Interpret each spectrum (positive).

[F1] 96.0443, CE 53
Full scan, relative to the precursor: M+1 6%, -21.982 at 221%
55.0375=7 62.9010=5 68.0497=7 [C4H6N+ (loss of CO)] 79.0420=22 [C5H5N+•] 96.0446=100 [C5H6NO+ precursor]
Assignment: [M+H]+ of C5H5NO; best candidate, uncertain: Pyridine-N-oxide, [O-][n+]1ccccc1. Estimated probability 0.54. Retention 24.5 min.
Possible structures for C5H5NO [M+H]+ (probability): Pyridine-N-oxide, [O-][n+]1ccccc1 (54%) | N-cyclopenta-2,4-dien-1-ylidenehydroxylamine, ON=C1C=CC=C1 (10%) | not listed (36%)

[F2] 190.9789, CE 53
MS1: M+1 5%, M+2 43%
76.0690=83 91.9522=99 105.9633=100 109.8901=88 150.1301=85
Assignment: Likely inorganic or metal-containing ion. Estimated probability 0.65. Retention 24.6 min.

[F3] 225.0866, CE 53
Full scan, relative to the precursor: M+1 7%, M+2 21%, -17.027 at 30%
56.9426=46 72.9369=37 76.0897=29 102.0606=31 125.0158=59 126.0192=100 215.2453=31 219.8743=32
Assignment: The ion is C12H15ClNO+. What was isolated is the M+1 isotope of that ion. Retention 24.7 min.

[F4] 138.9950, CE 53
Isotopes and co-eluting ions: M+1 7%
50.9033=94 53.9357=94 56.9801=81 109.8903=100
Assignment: Likely inorganic or metal-containing ion. Estimated probability 0.65. Retention 25.0 min.

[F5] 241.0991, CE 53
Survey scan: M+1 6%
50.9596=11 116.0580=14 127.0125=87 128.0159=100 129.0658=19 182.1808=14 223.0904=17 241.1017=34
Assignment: Neutral losses: H2O to 223.0904. Retention 25.1 min.

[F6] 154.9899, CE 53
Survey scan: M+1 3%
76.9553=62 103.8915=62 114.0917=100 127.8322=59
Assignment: Likely inorganic or metal-containing ion. Estimated probability 0.65. Retention 25.2 min.

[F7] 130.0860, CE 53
53.9495=21 57.0704=100 [C4H9+ (loss of C2H3NO2)] 74.0966=45 [C4H12N+ (loss of C2O2)] 84.0812=62 [C5H10N+ (loss of CH2O2)] 88.0395=33 [C3H6NO2+ (loss of C3H6)]
Assignment: Likely formula C6H11NO2 ([M+H]+, ion C6H12NO2+). Estimated probability 0.72. The spectrum may be mixed. Retention 25.2 min.
Possible structures for C6H11NO2 [M+H]+ (probability): Pipecolic acid, O=C(O)C1CCCCN1 (12%) | not listed (88%)

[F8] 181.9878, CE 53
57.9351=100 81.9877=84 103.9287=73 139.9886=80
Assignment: Likely inorganic or metal-containing ion. Estimated probability 0.65. Retention 25.5 min.

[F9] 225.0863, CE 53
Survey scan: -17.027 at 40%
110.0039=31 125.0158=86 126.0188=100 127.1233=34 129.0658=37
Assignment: The ion is C12H15ClNO+. What was isolated is the M+1 isotope of that ion. Retention 25.8 min.

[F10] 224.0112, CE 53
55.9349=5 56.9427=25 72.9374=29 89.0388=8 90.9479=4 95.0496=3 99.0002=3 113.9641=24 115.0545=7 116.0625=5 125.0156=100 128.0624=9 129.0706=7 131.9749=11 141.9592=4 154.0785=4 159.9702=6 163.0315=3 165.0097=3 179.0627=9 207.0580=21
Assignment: Not annotated. The spectrum may be mixed. Retention 26.2 min.

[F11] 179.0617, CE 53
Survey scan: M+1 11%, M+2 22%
58.0776=8 64.9490=8 74.9381=8 89.0387=19 [C7H5+ (loss of C4H7Cl)] 125.0158=100 [C7H6Cl+ (loss of C4H6)] 177.0770=7 179.0637=22 [C11H12Cl+ precursor]
Assignment: The ion is C11H12Cl+. This scan alone may not settle the call. Estimated probability 0.97. Retention 26.2 min.
Possible structures for C11H13ClO [M+H-H2O]+ (probability): 1-(2-chlorophenyl)cyclopentan-1-ol, OC1(c2ccccc2Cl)CCCC1 (5%) | (2-chlorophenyl)-cyclobutylmethanol, OC(c1ccccc1Cl)C1CCC1 (4%) | 1-[(2-chlorophenyl)methyl]cyclobutan-1-ol, OC1(Cc2ccccc2Cl)CCC1 (3%) | (4-chlorophenyl)-cyclobutylmethanol, OC(c1ccc(Cl)cc1)C1CCC1 (3%) | not listed (85%)

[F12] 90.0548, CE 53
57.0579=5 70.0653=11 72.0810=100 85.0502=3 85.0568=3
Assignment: The ion is C3H8NO2+. Some main peaks are unassigned, so the spectrum may be mixed. The spectrum may be mixed. Retention 26.4 min.

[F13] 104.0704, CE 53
58.0656=57 [C3H8N+ (loss of CH2O2)] 59.0733=6 60.0812=100 [C3H10N+ (loss of CO2)] 104.0711=3 [C4H10NO2+ precursor]
Assignment: Likely formula C4H9NO2 ([M+H]+, ion C4H10NO2+). Estimated probability 0.74. The spectrum may be mixed. Retention 27.2 min.

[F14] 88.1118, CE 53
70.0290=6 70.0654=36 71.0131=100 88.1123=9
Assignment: Tentative composition C5H14N+. Some main peaks are unassigned, so the spectrum may be mixed. The spectrum may be mixed. Retention 28.1 min.

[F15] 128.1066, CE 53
55.0546=28 [C4H7+ (loss of C3H7NO)] 58.0293=64 [C2H4NO+ (loss of C5H10)] 72.9581=19 82.0653=40 [C5H8N+ (loss of C2H6O)] 128.1074=100 [C7H14NO+ precursor]
Assignment: Likely formula C7H13NO ([M+H]+, ion C7H14NO+). Estimated probability 0.74. Retention 28.1 min.

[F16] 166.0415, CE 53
51.3353=6 58.1612=7 89.0388=16 [C7H5+ (loss of C2H4ClN)] 99.0001=17 [C5H4Cl+ (loss of C4H5N)] 100.8308=8 102.8469=8 125.0155=100 [C7H6Cl+ (loss of C2H3N)]
Assignment: The ion is C9H9ClN+. Estimated probability 0.99. Retention 28.5 min.

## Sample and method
Organism: Rattus norvegicus
MS platform: Thermo Q Exactive Orbitrap
Treatment: fluoxetine
Dose: 15 mg/kg/day
Material: serum
Time: 3 weeks treatment
Health: control (group housed)
This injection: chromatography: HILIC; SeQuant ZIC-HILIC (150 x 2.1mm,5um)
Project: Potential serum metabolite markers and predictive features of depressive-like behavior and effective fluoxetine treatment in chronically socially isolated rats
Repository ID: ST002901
